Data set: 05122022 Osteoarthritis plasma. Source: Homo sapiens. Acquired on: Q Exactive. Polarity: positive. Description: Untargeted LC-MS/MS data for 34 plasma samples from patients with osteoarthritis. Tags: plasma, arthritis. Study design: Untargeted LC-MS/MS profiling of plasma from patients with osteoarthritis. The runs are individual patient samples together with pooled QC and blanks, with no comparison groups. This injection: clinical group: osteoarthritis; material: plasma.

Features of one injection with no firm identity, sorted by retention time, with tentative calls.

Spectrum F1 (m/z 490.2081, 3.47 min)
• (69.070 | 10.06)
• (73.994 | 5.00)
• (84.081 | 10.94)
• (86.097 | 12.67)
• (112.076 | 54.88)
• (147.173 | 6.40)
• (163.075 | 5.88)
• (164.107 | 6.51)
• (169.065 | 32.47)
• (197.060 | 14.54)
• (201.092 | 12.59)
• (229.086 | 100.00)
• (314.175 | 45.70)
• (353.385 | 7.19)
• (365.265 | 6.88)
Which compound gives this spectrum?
C25H32NO9+; most likely C25H31NO9 as [M+H]+. No structure assigned. Likely class: Organooxygen compounds.
Peak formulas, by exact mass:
- 69.070: C5H9+
- 84.081: C5H10N+
- 86.097: C5H12N+
- 112.076: C6H10NO+
- 163.075: C10H11O2+
- 164.107: C10H14NO+
- 169.065: C12H9O+
- 197.060: C13H9O2+
- 201.092: C13H13O2+
- 229.086: C14H13O3+
- 314.175: C19H24NO3+
Possible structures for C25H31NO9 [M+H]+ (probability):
- COc1cc(C=CC=CC=CC(=O)N2CCCCC2)ccc1OC1OC(C(=O)O)C(O)C(O)C1O (in silico), p=0.15
- other, p=0.85

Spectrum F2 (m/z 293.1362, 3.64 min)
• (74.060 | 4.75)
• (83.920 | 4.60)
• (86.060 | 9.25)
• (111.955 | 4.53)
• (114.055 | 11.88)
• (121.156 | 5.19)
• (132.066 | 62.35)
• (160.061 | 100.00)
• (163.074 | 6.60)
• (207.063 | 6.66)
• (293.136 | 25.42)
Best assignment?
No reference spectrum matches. No formula scored well. Fragments with one fitting formula: 160.061 C6H10NO4+, 132.066 C5H10NO3+, 114.055 C5H8NO2+, 86.060 C4H8NO+.

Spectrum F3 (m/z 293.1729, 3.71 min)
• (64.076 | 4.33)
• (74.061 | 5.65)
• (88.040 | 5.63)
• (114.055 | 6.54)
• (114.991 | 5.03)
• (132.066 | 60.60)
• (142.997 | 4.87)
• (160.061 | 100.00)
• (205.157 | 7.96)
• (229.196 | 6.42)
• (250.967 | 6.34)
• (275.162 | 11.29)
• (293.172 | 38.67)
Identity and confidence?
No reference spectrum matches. No formula scored well. Precursor loses H2O to 275.162. Fragments with one fitting formula: 160.061 C6H10NO4+, 114.055 C5H8NO2+, 88.040 C3H6NO2+, 74.061 C3H8NO+.

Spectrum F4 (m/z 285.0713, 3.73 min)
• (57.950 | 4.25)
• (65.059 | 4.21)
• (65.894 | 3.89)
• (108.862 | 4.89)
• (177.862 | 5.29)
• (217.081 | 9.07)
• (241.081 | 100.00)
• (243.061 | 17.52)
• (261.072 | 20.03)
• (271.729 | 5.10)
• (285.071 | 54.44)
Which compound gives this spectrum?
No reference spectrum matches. Candidate ion formulas, none certain: C14H18ClO2S+, score 0.31; C13H18O3PS+, score 0.08. Precursor loses C2H2O to 243.061, CO2 to 241.081.

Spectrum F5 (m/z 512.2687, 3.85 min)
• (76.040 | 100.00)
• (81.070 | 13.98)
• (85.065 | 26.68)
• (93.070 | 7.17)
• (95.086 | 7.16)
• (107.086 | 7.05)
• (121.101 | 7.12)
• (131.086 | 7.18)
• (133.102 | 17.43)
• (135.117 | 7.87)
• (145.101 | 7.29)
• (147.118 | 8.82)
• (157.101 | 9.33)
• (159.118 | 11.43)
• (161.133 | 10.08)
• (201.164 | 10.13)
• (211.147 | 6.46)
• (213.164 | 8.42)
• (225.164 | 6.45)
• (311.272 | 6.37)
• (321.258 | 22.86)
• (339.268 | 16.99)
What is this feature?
C26H42NO7S+; most likely C26H41NO7S as [M+H]+. No structure assigned. Likely class: Steroids and steroid derivatives.
Peak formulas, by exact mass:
- 76.040: C2H6NO2+
- 81.070: C6H9+
- 85.065: C5H9O+
- 93.070: C7H9+
- 95.086: C7H11+
- 107.086: C8H11+
- 121.101: C9H13+
- 131.086: C10H11+
- 133.102: C10H13+
- 135.117: C10H15+
- 145.101: C11H13+
- 157.101: C12H13+
- 159.118: C12H15+
- 161.133: C12H17+
- 201.164: C15H21+
- 213.164: C16H21+
- 225.164: C17H21+
- 321.258: C24H33+
- 339.268: C24H35O+
Possible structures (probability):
- CC(CCC(=O)NCC(=O)O)C1CCC2C3CC=C4CC(OS(=O)(=O)O)CCC4(C)C3CCC12C as [M+H]+, p=0.27
- CC(CCC(=O)NCC(=O)O)C1CCC2C3C(O)CC4CC(OS(=O)(=O)O)CCC4(C)C3CCC12C as [M+H-H2O]+, p=0.05
- other, p=0.68

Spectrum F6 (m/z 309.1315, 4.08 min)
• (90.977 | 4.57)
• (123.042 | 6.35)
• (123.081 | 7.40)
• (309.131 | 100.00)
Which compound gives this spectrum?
Tentative composition C14H22NaO6+.
Peak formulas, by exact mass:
- 123.042: C5H8NaO2+
- 123.081: C8H11O+
- 309.131: C14H22NaO6+ (precursor)
Possible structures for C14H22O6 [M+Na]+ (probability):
- OCCOCCOc1ccc(OCCOCCO)cc1, p=0.11
- C=CCOC1OC(C)C2OC(C)(C)OC2C1OC(C)=O, p=0.05
- (6-acetyloxy-3,6-dimethyl-2,7-dioxooctan-3-yl) acetate, CC(=O)OC(C)(CCC(C)(OC(C)=O)C(C)=O)C(C)=O, p=0.04
- other, p=0.80

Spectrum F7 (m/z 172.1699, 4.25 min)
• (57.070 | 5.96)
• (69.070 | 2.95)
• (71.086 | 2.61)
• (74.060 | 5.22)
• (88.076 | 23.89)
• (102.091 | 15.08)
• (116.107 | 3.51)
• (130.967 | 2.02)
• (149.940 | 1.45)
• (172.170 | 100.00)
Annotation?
[M+H]+ of C10H21NO, probably Decanamide, CCCCCCCCCC(N)=O. Likely class: Fatty Acyls.
Peak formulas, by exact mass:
- 57.070: C4H9+ (*CCCC)
- 69.070: C5H9+
- 71.086: C5H11+ (*CCCCC)
- 74.060: C3H8NO+ (C7H14 lost)
- 88.076: C4H10NO+ (*CCCC(N)=O)
- 102.091: C5H12NO+ (*CCCCC(N)=O)
- 116.107: C6H14NO+ (*CCCCCC(N)=O)
- 172.170: C10H22NO+ (precursor)
Possible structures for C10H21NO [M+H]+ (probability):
- Decanamide, CCCCCCCCCC(N)=O, p=0.73
- other, p=0.27

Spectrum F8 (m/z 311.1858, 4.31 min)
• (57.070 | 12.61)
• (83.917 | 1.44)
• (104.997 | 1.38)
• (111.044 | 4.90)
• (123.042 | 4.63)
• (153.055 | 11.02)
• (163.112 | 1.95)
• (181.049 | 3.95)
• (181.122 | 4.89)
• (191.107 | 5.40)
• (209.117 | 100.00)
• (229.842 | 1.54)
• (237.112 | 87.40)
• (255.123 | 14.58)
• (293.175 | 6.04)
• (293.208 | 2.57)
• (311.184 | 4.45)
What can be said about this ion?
C17H27O5+; most likely C17H26O5 as [M+H]+. No structure assigned.
Peak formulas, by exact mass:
- 57.070: C4H9+
- 111.044: C6H7O2+
- 153.055: C8H9O3+
- 181.122: C11H17O2+
- 191.107: C12H15O2+
- 209.117: C12H17O3+
- 237.112: C13H17O4+ (C4H10O lost)
- 255.123: C13H19O5+ (C4H8 lost)
- 293.175: C17H25O4+ (H2O lost)
- 311.184: C17H27O5+ (precursor)

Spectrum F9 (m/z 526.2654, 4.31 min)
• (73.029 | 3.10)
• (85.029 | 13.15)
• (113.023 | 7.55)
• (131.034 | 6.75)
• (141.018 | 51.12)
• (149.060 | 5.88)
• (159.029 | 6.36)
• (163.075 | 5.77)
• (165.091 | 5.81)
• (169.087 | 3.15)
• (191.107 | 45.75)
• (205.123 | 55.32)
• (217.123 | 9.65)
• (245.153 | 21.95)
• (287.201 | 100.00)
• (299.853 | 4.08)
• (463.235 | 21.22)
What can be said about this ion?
C26H40NO10+; most likely C26H36O10 as [M+NH4]+. No structure assigned. Likely class: Prenol lipids.
Peak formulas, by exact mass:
- 85.029: C4H5O2+
- 113.023: C5H5O3+
- 131.034: C5H7O4+
- 141.018: C6H5O4+
- 149.060: C9H9O2+
- 159.029: C6H7O5+
- 163.075: C10H11O2+
- 165.091: C10H13O2+
- 191.107: C12H15O2+
- 205.123: C13H17O2+
- 217.123: C14H17O2+
- 245.153: C16H21O2+
- 287.201: C19H27O2+
- 463.235: C25H35O8+ (CH5NO2 lost)

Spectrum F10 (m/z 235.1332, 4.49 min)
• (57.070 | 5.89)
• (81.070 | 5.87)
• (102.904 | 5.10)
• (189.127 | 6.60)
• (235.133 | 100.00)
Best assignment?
C14H19O3+; most likely C14H18O3 as [M+H]+. No structure assigned.
Peak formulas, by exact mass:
- 57.070: C4H9+
- 81.070: C6H9+
- 189.127: C13H17O+ (CH2O2 lost)
- 235.133: C14H19O3+ (precursor)

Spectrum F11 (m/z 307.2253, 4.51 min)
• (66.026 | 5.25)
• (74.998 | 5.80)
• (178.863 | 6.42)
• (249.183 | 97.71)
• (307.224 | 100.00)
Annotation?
Tentative composition C17H32NaO3+.
Peak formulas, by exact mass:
- 249.183: C14H26NaO2+ (C3H6O lost)
- 307.224: C17H32NaO3+ (precursor)
Possible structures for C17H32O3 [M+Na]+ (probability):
- 2-tetradecyloxirane-2-carboxylic acid, CCCCCCCCCCCCCCC1(C(=O)O)CO1, p=0.26
- other, p=0.74

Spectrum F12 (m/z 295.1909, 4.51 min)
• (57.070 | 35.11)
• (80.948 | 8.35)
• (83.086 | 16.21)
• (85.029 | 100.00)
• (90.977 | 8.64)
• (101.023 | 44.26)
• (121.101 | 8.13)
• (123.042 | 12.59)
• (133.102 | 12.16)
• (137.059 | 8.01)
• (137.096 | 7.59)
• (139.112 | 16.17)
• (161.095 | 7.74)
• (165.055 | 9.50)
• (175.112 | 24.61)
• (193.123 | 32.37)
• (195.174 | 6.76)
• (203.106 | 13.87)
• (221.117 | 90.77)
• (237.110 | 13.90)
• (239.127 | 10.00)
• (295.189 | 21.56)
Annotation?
C17H27O4+; most likely C17H26O4 as [M+H]+. No structure assigned.
Peak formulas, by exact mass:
- 57.070: C4H9+
- 83.086: C6H11+
- 85.029: C4H5O2+
- 101.023: C4H5O3+
- 121.101: C9H13+
- 133.102: C10H13+
- 137.059: C8H9O2+
- 137.096: C9H13O+
- 139.112: C9H15O+
- 161.095: C11H13O+
- 165.055: C9H9O3+
- 175.112: C12H15O+
- 193.123: C12H17O2+
- 195.174: C13H23O+
- 221.117: C13H17O3+ (C4H10O lost)
- 239.127: C13H19O4+ (C4H8 lost)
- 295.189: C17H27O4+ (precursor)

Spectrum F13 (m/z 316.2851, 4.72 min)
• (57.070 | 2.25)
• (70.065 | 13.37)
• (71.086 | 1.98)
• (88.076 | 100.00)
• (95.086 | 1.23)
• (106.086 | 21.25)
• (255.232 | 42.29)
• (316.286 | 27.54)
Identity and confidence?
[M+H]+ of C18H37NO3; probably N,N-bis(2-hydroxyethyl)tetradecanamide, CCCCCCCCCCCCCC(=O)N(CCO)CCO or a near isomer. Likely class: Fatty Acyls.
Peak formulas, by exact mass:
- 70.065: C4H8N+
- 88.076: C4H10NO+
- 106.086: C4H12NO2+
- 255.232: C16H31O2+ (C2H7NO lost)
- 316.286: C18H38NO3+ (precursor)
Possible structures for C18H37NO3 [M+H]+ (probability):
- N,N-bis(2-hydroxyethyl)tetradecanamide, CCCCCCCCCCCCCC(=O)N(CCO)CCO, p=0.72
- other, p=0.28

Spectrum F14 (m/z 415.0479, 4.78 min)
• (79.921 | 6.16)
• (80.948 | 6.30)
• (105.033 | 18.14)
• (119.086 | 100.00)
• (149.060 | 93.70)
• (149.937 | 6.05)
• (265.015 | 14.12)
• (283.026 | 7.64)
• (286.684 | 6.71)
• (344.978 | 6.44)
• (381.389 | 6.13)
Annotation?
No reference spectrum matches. Candidate ion formulas, none certain: C11H15N2O15+, score 0.32. Fragments with one fitting formula: 119.086 C9H11+.

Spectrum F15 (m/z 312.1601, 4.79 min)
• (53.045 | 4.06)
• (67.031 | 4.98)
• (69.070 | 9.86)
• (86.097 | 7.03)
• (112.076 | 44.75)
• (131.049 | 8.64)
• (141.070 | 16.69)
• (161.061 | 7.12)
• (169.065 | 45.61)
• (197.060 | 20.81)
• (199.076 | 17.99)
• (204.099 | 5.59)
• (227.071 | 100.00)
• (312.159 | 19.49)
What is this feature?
[M+H]+ of C19H21NO3, probably Piperettine, O=C(C=CC=CC=Cc1ccc2c(c1)OCO2)N1CCCCC1. Likely class: Benzodioxoles.
Peak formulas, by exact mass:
- 69.070: C5H9+
- 86.097: C5H12N+ (*N1CCCCC1)
- 112.076: C6H10NO+ (*C(=O)N1CCCCC1)
- 131.049: C9H7O+
- 141.070: C11H9+
- 161.061: C10H9O2+
- 169.065: C12H9O+
- 197.060: C13H9O2+
- 199.076: C13H11O2+ (*C=CC=CC=Cc1ccc2c(c1)OCO2)
- 227.071: C14H11O3+ (*C(=O)C=CC=CC=Cc1ccc2c(c1)OCO2)
- 312.159: C19H22NO3+ (precursor)
Possible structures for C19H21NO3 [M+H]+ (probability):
- Piperettine, O=C(C=CC=CC=Cc1ccc2c(c1)OCO2)N1CCCCC1, p=0.71
- other, p=0.29

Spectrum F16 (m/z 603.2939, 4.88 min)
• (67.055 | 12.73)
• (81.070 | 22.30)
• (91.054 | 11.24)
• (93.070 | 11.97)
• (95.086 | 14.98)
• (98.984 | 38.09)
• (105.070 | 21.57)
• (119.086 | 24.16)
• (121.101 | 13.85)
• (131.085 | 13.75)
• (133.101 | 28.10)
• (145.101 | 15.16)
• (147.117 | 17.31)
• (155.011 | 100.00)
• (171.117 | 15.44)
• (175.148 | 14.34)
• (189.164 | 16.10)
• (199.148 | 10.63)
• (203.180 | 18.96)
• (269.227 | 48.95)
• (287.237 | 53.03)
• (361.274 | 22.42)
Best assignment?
Tentative composition C29H48O11P+.
Peak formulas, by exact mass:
- 67.055: C5H7+
- 81.070: C6H9+
- 91.054: C7H7+
- 93.070: C7H9+
- 95.086: C7H11+
- 98.984: H4O4P+
- 105.070: C8H9+
- 119.086: C9H11+
- 121.101: C9H13+
- 131.085: C10H11+
- 133.101: C10H13+
- 145.101: C11H13+
- 147.117: C11H15+
- 155.011: C3H8O5P+
- 171.117: C13H15+
- 175.148: C13H19+
- 189.164: C14H21+
- 199.148: C15H19+
- 203.180: C15H23+
- 269.227: C20H29+
- 287.237: C20H31O+
- 361.274: C23H37O3+

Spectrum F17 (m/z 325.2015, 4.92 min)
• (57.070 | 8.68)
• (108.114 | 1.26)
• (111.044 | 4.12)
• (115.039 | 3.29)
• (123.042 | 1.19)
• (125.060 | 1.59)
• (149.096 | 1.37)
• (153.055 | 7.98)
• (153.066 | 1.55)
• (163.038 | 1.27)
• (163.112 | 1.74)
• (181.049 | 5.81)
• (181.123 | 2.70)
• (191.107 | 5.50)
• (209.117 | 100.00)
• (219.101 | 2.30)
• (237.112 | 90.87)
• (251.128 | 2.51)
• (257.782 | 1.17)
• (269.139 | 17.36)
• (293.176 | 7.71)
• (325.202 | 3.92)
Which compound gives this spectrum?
C18H29O5+; most likely C18H28O5 as [M+H]+. No structure assigned.
Peak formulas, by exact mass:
- 57.070: C4H9+
- 111.044: C6H7O2+
- 153.055: C8H9O3+
- 181.049: C9H9O4+
- 191.107: C12H15O2+
- 209.117: C12H17O3+
- 237.112: C13H17O4+ (C5H12O lost)
- 269.139: C14H21O5+ (C4H8 lost)
- 293.176: C17H25O4+ (CH4O lost)
- 325.202: C18H29O5+ (precursor)

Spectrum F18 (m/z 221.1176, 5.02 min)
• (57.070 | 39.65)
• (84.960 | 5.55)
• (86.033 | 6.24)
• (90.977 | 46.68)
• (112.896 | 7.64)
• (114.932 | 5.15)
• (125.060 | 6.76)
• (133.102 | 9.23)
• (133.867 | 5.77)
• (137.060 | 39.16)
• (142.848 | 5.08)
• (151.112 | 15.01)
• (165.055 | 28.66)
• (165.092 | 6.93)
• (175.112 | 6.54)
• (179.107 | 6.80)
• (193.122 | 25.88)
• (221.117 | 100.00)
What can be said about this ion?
The ion is C13H17O3+.
Peak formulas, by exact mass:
- 57.070: C4H9+
- 125.060: C7H9O2+ (C6H8O lost)
- 133.102: C10H13+ (C3H4O3 lost)
- 137.060: C8H9O2+ (C5H8O lost)
- 151.112: C10H15O+ (C3H2O2 lost)
- 165.055: C9H9O3+ (C4H8 lost)
- 165.092: C10H13O2+ (C3H4O lost)
- 175.112: C12H15O+ (CH2O2 lost)
- 179.107: C11H15O2+ (C2H2O lost)
- 193.122: C12H17O2+ (CO lost)
- 221.117: C13H17O3+ (precursor)

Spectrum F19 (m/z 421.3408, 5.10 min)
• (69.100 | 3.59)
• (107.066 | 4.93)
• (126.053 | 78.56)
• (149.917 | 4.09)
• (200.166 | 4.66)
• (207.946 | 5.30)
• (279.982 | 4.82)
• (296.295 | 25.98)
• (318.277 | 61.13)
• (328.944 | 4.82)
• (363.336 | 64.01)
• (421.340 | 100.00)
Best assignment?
[M+Na]+ of C23H46N2O3; probably pendecamaine, CCCCCCCCCCCCCCCC(=O)NCCC[N+](C)(C)CC(=O)[O-] or a near isomer.
Peak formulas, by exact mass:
- 126.053: C4H9NNaO2+
- 296.295: C19H38NO+
- 318.277: C19H37NNaO+
- 363.336: C21H44N2NaO+ (C2H2O2 lost)
- 421.340: C23H46N2NaO3+ (precursor)
Possible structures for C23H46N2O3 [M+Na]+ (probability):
- pendecamaine, CCCCCCCCCCCCCCCC(=O)NCCC[N+](C)(C)CC(=O)[O-], p=0.77
- other, p=0.23

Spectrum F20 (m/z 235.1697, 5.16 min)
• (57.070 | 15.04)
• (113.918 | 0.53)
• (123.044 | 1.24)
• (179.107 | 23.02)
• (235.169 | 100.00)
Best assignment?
[M+H]+ of C15H22O2; a weak lead is 3,5-Ditert-butyl-4-hydroxybenzaldehyde, CC(C)(C)c1cc(C=O)cc(C(C)(C)C)c1O or something close to it.
Peak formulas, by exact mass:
- 57.070: C4H9+
- 123.044: C7H7O2+
- 179.107: C11H15O2+ (C4H8 lost)
- 235.169: C15H23O2+ (precursor)
Possible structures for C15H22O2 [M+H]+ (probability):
- 3,5-Ditert-butyl-4-hydroxybenzaldehyde, CC(C)(C)c1cc(C=O)cc(C(C)(C)C)c1O, p=0.44
- 3,5-Di-tert-butylsalicylaldehyde, CC(C)(C)c1cc(C=O)c(O)c(C(C)(C)C)c1, p=0.06
- other, p=0.50

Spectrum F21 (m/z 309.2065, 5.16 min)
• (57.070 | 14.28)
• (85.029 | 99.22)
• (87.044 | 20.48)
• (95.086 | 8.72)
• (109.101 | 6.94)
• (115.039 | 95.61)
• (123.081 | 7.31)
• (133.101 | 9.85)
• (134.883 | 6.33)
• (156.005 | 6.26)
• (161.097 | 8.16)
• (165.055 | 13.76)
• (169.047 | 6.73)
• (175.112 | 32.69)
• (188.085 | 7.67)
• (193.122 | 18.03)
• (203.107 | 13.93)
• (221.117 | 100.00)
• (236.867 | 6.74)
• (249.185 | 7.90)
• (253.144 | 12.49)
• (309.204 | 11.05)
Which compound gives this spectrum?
C18H29O4+; most likely C18H28O4 as [M+H]+. No structure assigned.
Peak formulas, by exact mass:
- 57.070: C4H9+
- 85.029: C4H5O2+
- 87.044: C4H7O2+
- 95.086: C7H11+
- 109.101: C8H13+
- 115.039: C5H7O3+
- 123.081: C8H11O+
- 133.101: C10H13+
- 161.097: C11H13O+
- 165.055: C9H9O3+
- 175.112: C12H15O+
- 193.122: C12H17O2+
- 221.117: C13H17O3+ (C5H12O lost)
- 249.185: C16H25O2+ (C2H4O2 lost)
- 253.144: C14H21O4+ (C4H8 lost)
- 309.204: C18H29O4+ (precursor)

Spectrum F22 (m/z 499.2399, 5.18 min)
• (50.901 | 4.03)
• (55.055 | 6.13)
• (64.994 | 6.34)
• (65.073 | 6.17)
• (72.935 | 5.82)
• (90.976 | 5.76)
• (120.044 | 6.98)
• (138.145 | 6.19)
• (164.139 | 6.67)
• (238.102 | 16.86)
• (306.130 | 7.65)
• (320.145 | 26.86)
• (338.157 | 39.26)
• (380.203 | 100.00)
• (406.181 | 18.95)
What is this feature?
[M+H]+ of C31H31FN2O3, probably CC(C)c1c(C(=O)Nc2ccccc2)c(-c2ccccc2)c(-c2ccc(F)cc2)n1CCCCC(=O)O. Likely class: Pyrroles.
Peak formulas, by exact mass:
- 55.055: C4H7+
- 120.044: C7H6NO+ (*C(=O)Nc1ccccc1)
- 238.102: C16H13FN+
- 306.130: C20H17FNO+
- 338.157: C21H21FNO2+
Possible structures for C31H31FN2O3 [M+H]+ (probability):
- CC(C)c1c(C(=O)Nc2ccccc2)c(-c2ccccc2)c(-c2ccc(F)cc2)n1CCCCC(=O)O, p=0.77
- other, p=0.23
